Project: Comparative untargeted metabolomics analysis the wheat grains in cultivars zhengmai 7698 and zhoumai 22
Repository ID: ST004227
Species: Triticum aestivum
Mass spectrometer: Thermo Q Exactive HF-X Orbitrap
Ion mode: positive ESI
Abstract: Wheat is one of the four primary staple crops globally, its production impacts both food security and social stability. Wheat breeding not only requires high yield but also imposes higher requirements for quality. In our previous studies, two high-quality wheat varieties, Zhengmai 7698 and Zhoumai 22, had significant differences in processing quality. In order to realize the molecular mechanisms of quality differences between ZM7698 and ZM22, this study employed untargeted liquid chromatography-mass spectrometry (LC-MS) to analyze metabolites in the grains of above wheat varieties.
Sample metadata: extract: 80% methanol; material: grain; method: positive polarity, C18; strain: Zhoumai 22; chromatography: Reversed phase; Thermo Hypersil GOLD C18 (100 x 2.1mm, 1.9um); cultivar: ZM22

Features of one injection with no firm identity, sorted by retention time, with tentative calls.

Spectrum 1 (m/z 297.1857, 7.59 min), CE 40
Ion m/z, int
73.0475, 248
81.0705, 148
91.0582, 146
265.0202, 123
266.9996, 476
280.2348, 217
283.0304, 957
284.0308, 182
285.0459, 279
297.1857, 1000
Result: Ion formula probably C20H25O2+. Another ion of the same compound would help confirm this. The spectrum may be mixed.

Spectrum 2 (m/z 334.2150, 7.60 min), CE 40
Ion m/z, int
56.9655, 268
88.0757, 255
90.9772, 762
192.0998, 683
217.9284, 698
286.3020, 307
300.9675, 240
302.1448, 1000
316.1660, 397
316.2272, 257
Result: Low-mass fragments fit 88.0757 C4H10NO+. The spectrum may be mixed.

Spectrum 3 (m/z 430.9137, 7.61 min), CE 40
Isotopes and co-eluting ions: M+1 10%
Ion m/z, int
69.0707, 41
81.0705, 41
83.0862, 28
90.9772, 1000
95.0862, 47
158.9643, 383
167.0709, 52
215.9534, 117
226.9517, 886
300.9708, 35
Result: Reads as salt cluster ion (C6H6O12Na7+). (p = 0.84)

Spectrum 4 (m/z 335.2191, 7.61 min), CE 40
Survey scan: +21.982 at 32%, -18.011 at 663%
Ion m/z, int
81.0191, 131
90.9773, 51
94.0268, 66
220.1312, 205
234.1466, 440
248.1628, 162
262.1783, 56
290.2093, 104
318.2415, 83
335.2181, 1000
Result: Formula candidates: C15H31N2O6+ (76% of fragment height).

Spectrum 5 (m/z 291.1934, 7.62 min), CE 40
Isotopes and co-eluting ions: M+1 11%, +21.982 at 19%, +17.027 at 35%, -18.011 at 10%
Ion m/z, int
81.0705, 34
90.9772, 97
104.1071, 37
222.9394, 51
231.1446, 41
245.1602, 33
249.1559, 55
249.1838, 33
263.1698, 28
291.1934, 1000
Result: Losses from the precursor: C2H2O to 249.1838. Low-mass fragments fit 104.1071 C5H14NO+, 81.0705 C6H9+.

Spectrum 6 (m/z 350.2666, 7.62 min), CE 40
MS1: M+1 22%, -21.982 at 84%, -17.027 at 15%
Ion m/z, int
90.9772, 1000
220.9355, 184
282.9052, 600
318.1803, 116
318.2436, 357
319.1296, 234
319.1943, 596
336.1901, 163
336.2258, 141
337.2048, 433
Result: No annotation.

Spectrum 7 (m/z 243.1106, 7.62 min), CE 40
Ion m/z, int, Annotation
56.9656, 75, 
107.9670, 39, 
131.0857, 74, C10H11+
145.1014, 49, C11H13+ (loss of CH3N2NaO2)
159.1171, 63, C12H15+ (loss of HN2NaO2)
161.1322, 39, 
173.1331, 63, 
187.1490, 51, 
229.1108, 102, 
243.1111, 1000, C12H16N2NaO2+ (precursor)
Result: The ion is C12H16N2NaO2+. Another ion of the same compound would help confirm this. (p = 0.98) The spectrum may be mixed.

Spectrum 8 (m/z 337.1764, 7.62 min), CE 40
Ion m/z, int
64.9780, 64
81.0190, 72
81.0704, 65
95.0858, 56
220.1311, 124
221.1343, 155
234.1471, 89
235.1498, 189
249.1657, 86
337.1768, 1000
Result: Ion formula probably C20H26NaO3+. Another ion of the same compound would help confirm this. The spectrum may be mixed.
